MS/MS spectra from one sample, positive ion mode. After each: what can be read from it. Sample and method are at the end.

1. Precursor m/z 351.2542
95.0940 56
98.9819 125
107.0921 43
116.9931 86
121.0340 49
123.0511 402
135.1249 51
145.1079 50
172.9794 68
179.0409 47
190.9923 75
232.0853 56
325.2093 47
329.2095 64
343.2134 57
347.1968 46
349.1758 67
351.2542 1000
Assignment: Tentative composition C19H36NaO4+. This ion alone may not settle the call. RT 6.6 min.

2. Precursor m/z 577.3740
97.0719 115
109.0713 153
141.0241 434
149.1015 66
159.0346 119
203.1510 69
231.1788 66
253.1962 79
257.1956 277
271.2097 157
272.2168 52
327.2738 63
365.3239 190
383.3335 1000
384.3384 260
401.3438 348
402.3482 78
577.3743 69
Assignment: C33H53O8+; most likely C33H52O8 as [M+H]+. No structure assigned. Class: Steroids and steroid derivatives. Confidence 0.87. RT 6.5 min.
Peak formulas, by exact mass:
  253.1962: C19H25+
  271.2097: C19H27O+
  365.3239: C27H41+
  383.3335: C27H43O+ (C6H10O7 lost)
  401.3438: C27H45O2+ (C6H8O6 lost)
  577.3743: C33H53O8+ (precursor)

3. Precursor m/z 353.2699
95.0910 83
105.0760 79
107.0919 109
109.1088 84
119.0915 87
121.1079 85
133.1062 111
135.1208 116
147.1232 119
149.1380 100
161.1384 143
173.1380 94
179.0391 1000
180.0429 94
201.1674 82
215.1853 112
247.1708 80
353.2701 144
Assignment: Tentative composition C21H37O4+. A better scan would help confirm this. Much of the strong signal is not assigned to this ion. RT 6.4 min.

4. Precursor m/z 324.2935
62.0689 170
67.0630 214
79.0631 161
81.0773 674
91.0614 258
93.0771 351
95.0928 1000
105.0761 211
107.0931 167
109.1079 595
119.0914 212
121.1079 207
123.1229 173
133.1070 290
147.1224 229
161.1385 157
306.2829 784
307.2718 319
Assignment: Tentative composition C20H38NO2+. A better scan would help confirm this. RT 7.3 min.

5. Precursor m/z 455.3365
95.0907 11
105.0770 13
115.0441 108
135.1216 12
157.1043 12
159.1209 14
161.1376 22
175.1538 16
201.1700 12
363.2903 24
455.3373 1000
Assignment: Tentative composition C24H48NaO6+. A better scan would help confirm this. RT 7.3 min.

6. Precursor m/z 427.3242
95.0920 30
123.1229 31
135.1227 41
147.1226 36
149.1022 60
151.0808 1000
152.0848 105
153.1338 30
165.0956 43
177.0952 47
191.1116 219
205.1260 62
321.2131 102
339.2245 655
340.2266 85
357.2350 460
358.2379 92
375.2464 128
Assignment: Tentative composition C28H43O3+. Much of the strong signal is not assigned to this ion. RT 7.2 min.

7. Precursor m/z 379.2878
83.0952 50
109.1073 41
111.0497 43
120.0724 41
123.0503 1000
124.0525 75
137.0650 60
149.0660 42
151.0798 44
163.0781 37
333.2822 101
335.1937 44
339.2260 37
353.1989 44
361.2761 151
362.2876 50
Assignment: C23H39O4+; most likely C23H38O4 as [M+H]+. No structure assigned. Much of the strong signal is not assigned to this ion. RT 7.2 min.

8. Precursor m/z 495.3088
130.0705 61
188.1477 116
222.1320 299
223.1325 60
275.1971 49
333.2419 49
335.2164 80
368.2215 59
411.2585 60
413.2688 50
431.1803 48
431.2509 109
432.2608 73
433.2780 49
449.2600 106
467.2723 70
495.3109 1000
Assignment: Tentative composition C29H40N3O4+. The selected precursor is its M+1 isotope peak. RT 6.5 min.

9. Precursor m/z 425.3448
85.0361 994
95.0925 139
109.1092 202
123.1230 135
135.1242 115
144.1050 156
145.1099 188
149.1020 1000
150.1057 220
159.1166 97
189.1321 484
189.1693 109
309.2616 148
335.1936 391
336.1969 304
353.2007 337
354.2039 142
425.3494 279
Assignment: Tentative composition C29H45O2+. Much of the strong signal is not assigned to this ion. RT 6.7 min.

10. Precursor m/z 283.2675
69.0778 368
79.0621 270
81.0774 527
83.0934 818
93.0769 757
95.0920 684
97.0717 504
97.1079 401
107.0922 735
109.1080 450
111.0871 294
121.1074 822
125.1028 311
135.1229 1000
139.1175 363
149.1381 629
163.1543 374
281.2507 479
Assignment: No confident formula. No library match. RT 7.2 min.

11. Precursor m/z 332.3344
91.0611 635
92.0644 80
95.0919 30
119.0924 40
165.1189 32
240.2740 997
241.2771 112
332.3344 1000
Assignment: Composition C23H42N+; not identified further. A better scan would help confirm this. Much of the strong signal is not assigned to this ion. RT 7.0 min.

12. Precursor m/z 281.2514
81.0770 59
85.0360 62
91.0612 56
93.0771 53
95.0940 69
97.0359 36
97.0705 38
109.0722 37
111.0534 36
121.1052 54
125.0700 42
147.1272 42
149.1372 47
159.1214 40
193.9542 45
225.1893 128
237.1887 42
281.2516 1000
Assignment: Tentative composition C18H33O2+. A better scan would help confirm this. RT 7.1 min.

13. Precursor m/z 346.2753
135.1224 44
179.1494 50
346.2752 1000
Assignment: Tentative composition C22H36NO2+. A better scan would help confirm this. RT 7.3 min.

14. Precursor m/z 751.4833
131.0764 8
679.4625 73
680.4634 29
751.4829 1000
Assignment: Tentative composition C36H72NaO14+. This ion alone may not settle the call. Confidence 0.81. RT 6.3 min.

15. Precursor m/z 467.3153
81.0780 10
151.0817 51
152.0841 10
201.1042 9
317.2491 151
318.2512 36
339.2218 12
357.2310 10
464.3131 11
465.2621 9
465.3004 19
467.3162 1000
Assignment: Tentative composition C28H44NaO4+. A better scan would help confirm this. Confidence 0.79. RT 7.2 min.

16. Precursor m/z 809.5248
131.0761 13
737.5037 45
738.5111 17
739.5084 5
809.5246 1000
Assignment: Tentative composition C39H78NaO15+. This ion alone may not settle the call. Confidence 0.74. RT 6.6 min.

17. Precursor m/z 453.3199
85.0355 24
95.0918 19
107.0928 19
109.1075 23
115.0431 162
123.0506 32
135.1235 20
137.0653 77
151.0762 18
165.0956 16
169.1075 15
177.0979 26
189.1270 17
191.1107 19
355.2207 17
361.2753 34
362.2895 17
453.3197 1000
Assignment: Composition C24H46NaO6+; not identified further. A better scan would help confirm this. RT 6.9 min.

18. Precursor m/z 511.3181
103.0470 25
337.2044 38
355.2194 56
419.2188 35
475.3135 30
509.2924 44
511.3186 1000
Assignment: Composition C26H49NaO6P+; not identified further. This ion alone may not settle the call. RT 6.9 min.

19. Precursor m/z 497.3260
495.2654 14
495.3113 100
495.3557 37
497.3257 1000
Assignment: Tentative composition C29H46NaO5+. A better scan would help confirm this. RT 6.9 min.

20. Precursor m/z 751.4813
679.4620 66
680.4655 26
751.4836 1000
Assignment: Tentative composition C36H72NaO14+. This ion alone may not settle the call. Confidence 0.75. RT 6.3 min.

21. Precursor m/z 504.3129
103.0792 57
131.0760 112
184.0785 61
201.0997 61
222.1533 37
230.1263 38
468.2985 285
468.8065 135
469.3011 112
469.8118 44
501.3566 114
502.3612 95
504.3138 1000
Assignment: Tentative composition C25H47NO7P+. May be an in-source fragment. RT 6.6 min.

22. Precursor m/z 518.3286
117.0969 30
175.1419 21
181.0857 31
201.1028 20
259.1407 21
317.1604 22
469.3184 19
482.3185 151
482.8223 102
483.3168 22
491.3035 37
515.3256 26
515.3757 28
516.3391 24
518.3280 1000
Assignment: Tentative composition C26H49NO7P+. A better scan would help confirm this. RT 7.1 min.

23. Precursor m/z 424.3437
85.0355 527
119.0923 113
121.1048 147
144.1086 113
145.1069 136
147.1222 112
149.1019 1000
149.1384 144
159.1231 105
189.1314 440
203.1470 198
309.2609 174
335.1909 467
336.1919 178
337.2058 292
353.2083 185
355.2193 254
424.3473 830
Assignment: Tentative composition C25H46NO4+. A better scan would help confirm this. Much of the strong signal is not assigned to this ion. RT 6.7 min.

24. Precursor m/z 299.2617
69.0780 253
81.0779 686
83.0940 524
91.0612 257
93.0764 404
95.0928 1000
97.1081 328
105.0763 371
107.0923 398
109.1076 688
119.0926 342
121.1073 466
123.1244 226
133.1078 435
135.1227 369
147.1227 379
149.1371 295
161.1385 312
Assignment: Composition C18H35O3+; not identified further. This ion alone may not settle the call. Much of the strong signal is not assigned to this ion. RT 6.8 min.

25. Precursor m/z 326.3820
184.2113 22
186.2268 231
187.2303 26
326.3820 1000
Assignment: Tentative composition C22H48N+. A better scan would help confirm this. RT 7.4 min.

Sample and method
Acquired on: impact
Study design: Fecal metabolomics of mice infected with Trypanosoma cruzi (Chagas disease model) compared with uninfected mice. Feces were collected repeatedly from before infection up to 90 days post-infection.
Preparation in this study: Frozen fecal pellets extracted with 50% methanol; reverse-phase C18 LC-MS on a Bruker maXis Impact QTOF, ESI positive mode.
Run type: pooled QC
Method: LC-MS C18 positive ESI, maXis Impact
